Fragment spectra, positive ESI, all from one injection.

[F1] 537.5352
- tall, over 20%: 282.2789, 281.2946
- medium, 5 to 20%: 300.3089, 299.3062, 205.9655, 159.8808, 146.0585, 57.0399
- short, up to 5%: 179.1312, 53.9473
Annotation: [M+H]+ of C34H68N2O2; a weak lead is N-[2-(hexadecanoylamino)ethyl]hexadecanamide, CCCCCCCCCCCCCCCC(=O)NCCNC(=O)CCCCCCCCCCCCCCC or something close to it. Class: Fatty Acyls. Confidence 0.50. Observed at 792 s.
Possible structures for C34H68N2O2 [M+H]+ (probability): 45% N-[2-(hexadecanoylamino)ethyl]hexadecanamide, CCCCCCCCCCCCCCCC(=O)NCCNC(=O)CCCCCCCCCCCCCCC; 4% 2-hexyl-N-[2-(2-hexyldecanoylamino)ethyl]decanamide, CCCCCCCCC(CCCCCC)C(=O)NCCNC(=O)C(CCCCCC)CCCCCCCC; 51% not listed
Assigned peaks: 281.2946: C18H37N2+; 282.2789: C18H36NO+; 299.3062: C18H39N2O+

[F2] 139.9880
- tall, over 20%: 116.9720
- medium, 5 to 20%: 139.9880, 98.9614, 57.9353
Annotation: Reads as inorganic or metal-containing ion. Confidence 0.80. Observed at 792 s.

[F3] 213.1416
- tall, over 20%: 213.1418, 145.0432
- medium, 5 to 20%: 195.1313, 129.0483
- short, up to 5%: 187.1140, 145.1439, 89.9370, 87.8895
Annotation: Losses from the precursor: H2O to 195.1313. Observed at 793 s.

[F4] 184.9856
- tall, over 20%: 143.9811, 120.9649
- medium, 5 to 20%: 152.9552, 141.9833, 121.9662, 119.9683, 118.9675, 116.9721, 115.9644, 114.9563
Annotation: Reads as inorganic or metal-containing ion. Confidence 0.80. Observed at 794 s.

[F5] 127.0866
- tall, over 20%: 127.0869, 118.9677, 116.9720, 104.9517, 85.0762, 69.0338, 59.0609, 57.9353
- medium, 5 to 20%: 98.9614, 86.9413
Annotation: Ion C6H11N2O+, likely [M+H]+ of C6H10N2O; structure open. Observed at 796 s.

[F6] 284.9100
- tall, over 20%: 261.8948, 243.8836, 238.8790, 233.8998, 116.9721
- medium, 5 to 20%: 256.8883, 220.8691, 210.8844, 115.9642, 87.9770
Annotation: Reads as inorganic or metal-containing ion. Confidence 0.80. Observed at 797 s.

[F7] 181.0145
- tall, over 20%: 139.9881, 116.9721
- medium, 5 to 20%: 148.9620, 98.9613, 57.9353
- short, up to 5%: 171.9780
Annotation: Reads as inorganic or metal-containing ion. Confidence 0.80. Observed at 802 s.

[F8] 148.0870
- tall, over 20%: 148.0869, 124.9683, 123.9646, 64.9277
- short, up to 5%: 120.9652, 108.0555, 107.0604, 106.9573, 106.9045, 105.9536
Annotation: Tentative composition C8H10N3+. Much of the strong signal is not assigned to this ion. Observed at 806 s.

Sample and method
MS platform: Q Exactive
Run details: run type: blank
Study: ABX 3D Mouse Plates 22-28
Keywords: 3DMouse
